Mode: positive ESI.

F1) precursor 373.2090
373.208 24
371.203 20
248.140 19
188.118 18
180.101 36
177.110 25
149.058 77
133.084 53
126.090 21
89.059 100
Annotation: Small ions: 89.059 C4H9O2+. Often a marker: 89.059 (polyethylene glycol unit); isomers are possible. Formula: undetermined. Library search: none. Observed at 215 s.

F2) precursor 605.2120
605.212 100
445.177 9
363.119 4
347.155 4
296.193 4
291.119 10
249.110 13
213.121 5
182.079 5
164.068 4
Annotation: Tentatively Lyoniresinol 9'-glucoside, COc1cc(C2c3c(cc(OC)c(O)c3OC)CC(CO)C2COC2OC(CO)C(O)C(O)C2O)cc(OC)c1O or a related isomer (C28H38O13, [M+Na]+). Observed at 188 s.
Peak formulas, by exact mass: 347.155: C12H27O11+; 363.119: C20H20NaO5+; 445.177: C22H30NaO8+; 605.212: C28H38NaO13+ precursor
Possible structures for C28H38O13 [M+Na]+ (probability): Lyoniresinol 9'-glucoside, COc1cc(C2c3c(cc(OC)c(O)c3OC)CC(CO)C2COC2OC(CO)C(O)C(O)C2O)cc(OC)c1O, p=0.56; not listed, p=0.44

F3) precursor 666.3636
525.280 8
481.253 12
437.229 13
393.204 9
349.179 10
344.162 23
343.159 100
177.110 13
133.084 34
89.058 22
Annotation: Small ions: 89.058 C4H9O2+. Often a marker: 89.058 (polyethylene glycol unit); isomers are possible. Formula candidates: C38H52NO9+ 0.11. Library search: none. Observed at 234 s.

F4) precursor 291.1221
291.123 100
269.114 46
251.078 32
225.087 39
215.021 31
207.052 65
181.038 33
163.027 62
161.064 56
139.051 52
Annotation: Reads as calcium adduct ion (CaC13H24O3Na+). Observed at 190 s.

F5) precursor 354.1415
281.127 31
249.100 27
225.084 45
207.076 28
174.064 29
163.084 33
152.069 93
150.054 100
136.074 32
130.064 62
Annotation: Ion C19H20N3O4+, likely [M+H]+ of C19H19N3O4; structure open. Observed at 164 s.
Peak formulas, by exact mass: 130.064: C9H8N+; 136.074: C8H10NO+; 150.054: C8H8NO2+; 152.069: C8H10NO2+; 163.084: C9H11N2O+; 207.076: C10H11N2O3+; 225.084: C10H13N2O4+; 249.100: C16H13N2O+; 281.127: C17H17N2O2+
Possible structures for C19H19N3O4 [M+H]+ (probability): Cc1ncc(CO)c(C2NC(C(=O)O)Cc3c2[nH]c2ccccc32)c1O, p=0.46; Cc1ncc(CO)c(C=NC(Cc2c[nH]c3ccccc23)C(=O)O)c1O, p=0.09; O=C(O)C1=CC(=CC=NC(Cc2c[nH]c3ccccc23)C(=O)O)CCN1, p=0.03; not listed, p=0.42

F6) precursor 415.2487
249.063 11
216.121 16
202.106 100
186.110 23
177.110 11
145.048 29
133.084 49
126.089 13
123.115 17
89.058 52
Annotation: Composition C18H39O10+; not identified further. Much of the strong signal is not assigned to this ion. Observed at 178 s.

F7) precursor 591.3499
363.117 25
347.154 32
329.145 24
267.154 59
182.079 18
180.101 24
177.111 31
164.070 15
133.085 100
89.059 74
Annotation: [M+H]+ of C26H54O14; best candidate, uncertain: HO-PEG13-OH, OCCOCCOCCOCCOCCOCCOCCOCCOCCOCCOCCOCCOCCO. Likely class: Organooxygen compounds. Observed at 203 s.
Peak formulas, by exact mass: 89.059: C4H9O2+; 133.085: C6H13O3+; 177.111: C8H17O4+; 329.145: C12H25O10+; 347.154: C12H27O11+
Possible structures for C26H54O14 [M+H]+ (probability): HO-PEG13-OH, OCCOCCOCCOCCOCCOCCOCCOCCOCCOCCOCCOCCOCCO, p=0.58; not listed, p=0.42

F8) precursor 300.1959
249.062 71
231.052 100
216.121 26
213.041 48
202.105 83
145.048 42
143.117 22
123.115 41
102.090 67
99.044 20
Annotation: Formula: undetermined. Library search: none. Observed at 178 s.

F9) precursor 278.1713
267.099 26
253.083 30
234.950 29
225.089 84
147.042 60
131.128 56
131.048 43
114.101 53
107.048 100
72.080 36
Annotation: Small ions: 131.128 C5H15N4+, 114.101 C5H12N3+, 72.080 C4H10N+. Formula: undetermined. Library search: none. Observed at 169 s.

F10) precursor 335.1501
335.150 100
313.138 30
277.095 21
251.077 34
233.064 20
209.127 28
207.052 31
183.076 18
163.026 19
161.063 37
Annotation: Reads as calcium adduct ion (CaC15H25N3O3+). Observed at 201 s.

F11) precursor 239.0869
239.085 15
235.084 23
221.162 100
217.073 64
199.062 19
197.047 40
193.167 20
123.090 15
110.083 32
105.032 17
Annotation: Tentative composition C8H19N2O2S2+. This scan alone may not settle the call. Much of the strong signal is not assigned to this ion. Observed at 181 s.

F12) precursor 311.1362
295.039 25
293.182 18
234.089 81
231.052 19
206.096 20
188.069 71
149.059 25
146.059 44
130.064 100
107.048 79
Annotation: Tentatively O=C(O)C(Cc1c[nH]c2ccccc12)NCc1ccc(O)cc1 or a related isomer (C18H18N2O3, [M+H]+). Observed at 179 s.
Peak formulas, by exact mass: 107.048: C7H7O+; 130.064: C9H8N+; 146.059: C9H8NO+; 149.059: C9H9O2+; 188.069: C11H10NO2+; 206.096: C15H12N+; 234.089: C16H12NO+
Possible structures for C18H18N2O3 [M+H]+ (probability): O=C(O)C(Cc1c[nH]c2ccccc12)NCc1ccc(O)cc1, p=0.28; O=C(O)C(Cc1c[nH]c2ccccc12)NCc1ccccc1O, p=0.04; not listed, p=0.68

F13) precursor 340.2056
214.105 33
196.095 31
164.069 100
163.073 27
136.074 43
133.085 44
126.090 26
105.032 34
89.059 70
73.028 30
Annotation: Tentatively the lipid CAR 9:0;O (C16H31NO5, [M+Na]+). This ion alone may not settle the call. Observed at 211 s.
Peak formulas, by exact mass: 73.028: C3H5O2+; 89.059: C4H9O2+; 133.085: C6H13O3+; 163.073: C8H12NaO2+; 196.095: C8H15NNaO3+

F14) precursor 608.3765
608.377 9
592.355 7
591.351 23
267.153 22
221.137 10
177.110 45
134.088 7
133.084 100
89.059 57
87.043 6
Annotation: [M+NH4]+ of C26H54O14; best candidate, uncertain: HO-PEG13-OH, OCCOCCOCCOCCOCCOCCOCCOCCOCCOCCOCCOCCOCCO. Likely class: Organooxygen compounds. This scan alone may not settle the call. Observed at 202 s.
Peak formulas, by exact mass: 87.043: C4H7O2+; 89.059: C4H9O2+; 133.084: C6H13O3+; 177.110: C8H17O4+; 221.137: C10H21O5+; 591.351: C26H55O14+; 608.377: C26H58NO14+ precursor
Possible structures for C26H54O14 [M+NH4]+ (probability): HO-PEG13-OH, OCCOCCOCCOCCOCCOCCOCCOCCOCCOCCOCCOCCOCCO, p=0.65; not listed, p=0.35

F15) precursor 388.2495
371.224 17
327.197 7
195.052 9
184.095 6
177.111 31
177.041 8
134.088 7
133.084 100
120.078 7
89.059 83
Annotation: Likely Octaethylene glycol, OCCOCCOCCOCCOCCOCCOCCOCCO (C16H34O9, [M+NH4]+). Likely class: Organooxygen compounds. Observed at 167 s.
Peak formulas, by exact mass: 89.059: C4H9O2+ from *CCOCCO; 133.084: C6H13O3+ from *CCOCCOCCO; 177.111: C8H17O4+ from *CCOCCOCCOCCO; 184.095: C9H14NO3+; 327.197: C14H31O8+ from *OCCOCCOCCOCCOCCOCCOCCO; 371.224: C16H35O9+
Possible structures for C16H34O9 [M+NH4]+ (probability): Octaethylene glycol, OCCOCCOCCOCCOCCOCCOCCOCCO, p=0.83; not listed, p=0.17

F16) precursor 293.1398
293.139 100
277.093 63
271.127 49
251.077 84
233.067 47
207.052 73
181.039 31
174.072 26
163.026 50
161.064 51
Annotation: Reads as calcium adduct ion (CaC15H25O3+). Observed at 198 s.

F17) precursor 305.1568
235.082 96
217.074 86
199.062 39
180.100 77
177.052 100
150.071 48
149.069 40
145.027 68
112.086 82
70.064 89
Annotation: Tentative composition C15H21N4O3+. This scan alone may not settle the call. Observed at 182 s.
Peak formulas, by exact mass: 70.064: C4H8N+; 112.086: C5H10N3+; 149.069: C8H9N2O+; 180.100: C10H14NO2+; 235.082: C10H11N4O3+

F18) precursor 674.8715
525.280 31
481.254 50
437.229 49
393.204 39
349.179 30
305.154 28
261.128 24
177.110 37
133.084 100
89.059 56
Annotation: Small ions: 89.059 C4H9O2+. Often a marker: 89.059 (polyethylene glycol unit); isomers are possible. Formula: undetermined. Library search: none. Observed at 233 s.

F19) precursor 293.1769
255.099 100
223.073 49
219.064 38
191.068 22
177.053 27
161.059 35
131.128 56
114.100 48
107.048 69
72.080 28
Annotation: Small ions: 131.128 C5H15N4+, 72.080 C4H10N+. Formula: undetermined. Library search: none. Observed at 171 s.

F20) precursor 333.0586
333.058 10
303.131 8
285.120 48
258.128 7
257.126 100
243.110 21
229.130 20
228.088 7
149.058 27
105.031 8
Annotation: Composition C12H14N4NaO4S+; not identified further. This ion alone may not settle the call. Much of the strong signal is not assigned to this ion. Observed at 230 s.

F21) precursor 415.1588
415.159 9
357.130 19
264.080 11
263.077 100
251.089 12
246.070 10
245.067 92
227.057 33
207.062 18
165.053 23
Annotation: Formula candidates: C20H23N4O6+ 0.17. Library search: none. Observed at 211 s.

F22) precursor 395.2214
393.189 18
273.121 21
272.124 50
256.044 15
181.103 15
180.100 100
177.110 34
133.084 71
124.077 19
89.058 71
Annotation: Small ions: 124.077 C7H10NO+, 89.058 C4H9O2+. Often a marker: 89.058 (polyethylene glycol unit); isomers are possible. Formula: undetermined. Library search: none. Observed at 219 s.

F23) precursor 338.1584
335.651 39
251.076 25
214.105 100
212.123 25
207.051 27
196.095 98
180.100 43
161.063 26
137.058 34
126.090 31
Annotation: Tentative composition C17H24NO6+. Observed at 201 s.
Peak formulas, by exact mass: 126.090: C7H12NO+; 137.058: C8H9O2+; 180.100: C10H14NO2+; 196.095: C10H14NO3+; 214.105: C10H16NO4+

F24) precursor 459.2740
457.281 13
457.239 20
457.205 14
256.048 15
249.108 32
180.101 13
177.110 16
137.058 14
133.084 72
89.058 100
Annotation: Small ions: 89.058 C4H9O2+. Often a marker: 89.058 (polyethylene glycol unit); isomers are possible. Formula: undetermined. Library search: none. Observed at 186 s.

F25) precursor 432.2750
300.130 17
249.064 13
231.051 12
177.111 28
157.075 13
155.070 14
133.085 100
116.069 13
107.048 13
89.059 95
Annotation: Likely Nonaethylene glycol, OCCOCCOCCOCCOCCOCCOCCOCCOCCO (C18H38O10, [M+NH4]+). Likely class: Organooxygen compounds. This scan alone may not settle the call. Observed at 179 s.
Peak formulas, by exact mass: 89.059: C4H9O2+ from *CCOCCO; 107.048: C7H7O+; 133.085: C6H13O3+ from *CCOCCOCCO; 155.070: C8H11O3+; 177.111: C8H17O4+ from *CCOCCOCCOCCO
Possible structures for C18H38O10 [M+NH4]+ (probability): Nonaethylene glycol, OCCOCCOCCOCCOCCOCCOCCOCCOCCO, p=0.81; not listed, p=0.19

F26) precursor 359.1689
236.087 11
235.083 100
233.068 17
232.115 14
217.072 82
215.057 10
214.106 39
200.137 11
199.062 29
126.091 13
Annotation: Formula candidates: C18H23N4O4+ 0.26. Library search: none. Observed at 183 s.

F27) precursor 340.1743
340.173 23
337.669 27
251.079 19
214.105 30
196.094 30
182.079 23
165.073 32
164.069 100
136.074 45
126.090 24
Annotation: Formula: undetermined. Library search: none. Observed at 207 s.

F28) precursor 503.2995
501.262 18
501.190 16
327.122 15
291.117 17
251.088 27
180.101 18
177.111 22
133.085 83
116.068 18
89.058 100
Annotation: Likely undecaethylene glycol, OCCOCCOCCOCCOCCOCCOCCOCCOCCOCCOCCO (C22H46O12, [M+H]+). Likely class: Organooxygen compounds. Observed at 193 s.
Peak formulas, by exact mass: 89.058: C4H9O2+ from *CCOCCO; 133.085: C6H13O3+ from *CCOCCOCCO; 177.111: C8H17O4+ from *CCOCCOCCOCCO; 251.088: C13H15O5+
Possible structures for C22H46O12 [M+H]+ (probability): undecaethylene glycol, OCCOCCOCCOCCOCCOCCOCCOCCOCCOCCOCCO, p=0.82; not listed, p=0.18

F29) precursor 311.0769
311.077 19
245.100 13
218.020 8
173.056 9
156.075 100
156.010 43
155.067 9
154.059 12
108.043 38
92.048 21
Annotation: Likely Sulfadimethoxine, COc1cc(NS(=O)(=O)c2ccc(N)cc2)nc(OC)n1 (C12H14N4O4S, [M+H]+). Likely class: Benzene and substituted derivatives. Observed at 231 s.
Peak formulas, by exact mass: 92.048: C6H6N+ from *c1ccc(N)cc1; 108.043: C6H6NO+; 154.059: C6H8N3O2+ from *Nc1cc(OC)nc(OC)n1; 156.075: C6H10N3O2+ from *Nc1cc(OC)nc(OC)n1; 173.056: C6H9N2O4+; 245.100: C12H13N4O2+; 311.077: C12H15N4O4S+ precursor
Possible structures for C12H14N4O4S [M+H]+ (probability): Sulfadimethoxine, COc1cc(NS(=O)(=O)c2ccc(N)cc2)nc(OC)n1, p=0.79; sulphamoprine, COc1cc(OC)nc(NS(=O)(=O)c2ccc(N)cc2)n1, p=0.09; Sulfadoxine, COc1ncnc(NS(=O)(=O)c2ccc(N)cc2)c1OC, p=0.05; not listed, p=0.07

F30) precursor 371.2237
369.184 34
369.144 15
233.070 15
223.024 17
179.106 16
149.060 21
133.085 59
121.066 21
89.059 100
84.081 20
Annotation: Small ions: 89.059 C4H9O2+, 84.081 C5H10N+. Often a marker: 89.059 (polyethylene glycol unit), 84.081 (lysine or pipecolate immonium); isomers are possible. Formula: undetermined. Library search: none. Observed at 168 s.

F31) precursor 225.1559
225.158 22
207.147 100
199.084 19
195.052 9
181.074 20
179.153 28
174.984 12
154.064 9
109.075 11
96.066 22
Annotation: Ion C12H21N2O2+, likely [M+H]+ of C12H20N2O2; structure open. This scan alone may not settle the call. Observed at 163 s.
Peak formulas, by exact mass: 109.075: C6H9N2+; 179.153: C11H19N2+; 207.147: C12H19N2O+; 225.158: C12H21N2O2+ precursor

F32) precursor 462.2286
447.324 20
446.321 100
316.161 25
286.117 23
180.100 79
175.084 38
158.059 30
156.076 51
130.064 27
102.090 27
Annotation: Tentative composition C21H36NO10+. This scan alone may not settle the call. Observed at 200 s.
Peak formulas, by exact mass: 102.090: C5H12NO+; 130.064: C9H8N+; 158.059: C10H8NO+; 180.100: C10H14NO2+; 316.161: C11H26NO9+

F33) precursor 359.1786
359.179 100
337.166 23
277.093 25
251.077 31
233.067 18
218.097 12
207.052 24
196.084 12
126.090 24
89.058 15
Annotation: Tentative composition C19H28NaO5+. This ion alone may not settle the call. Much of the strong signal is not assigned to this ion. Observed at 211 s.

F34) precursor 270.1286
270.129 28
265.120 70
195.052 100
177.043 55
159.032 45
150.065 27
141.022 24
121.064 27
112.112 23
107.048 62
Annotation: Tentative composition C13H20NO5+. This scan alone may not settle the call. Observed at 173 s.

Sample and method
Source: Homo sapiens
Acquired on: impact
Run details: material: Urine; method: C18 RP-UHPLC, positive mode, Bruker Maxis Impact
Project: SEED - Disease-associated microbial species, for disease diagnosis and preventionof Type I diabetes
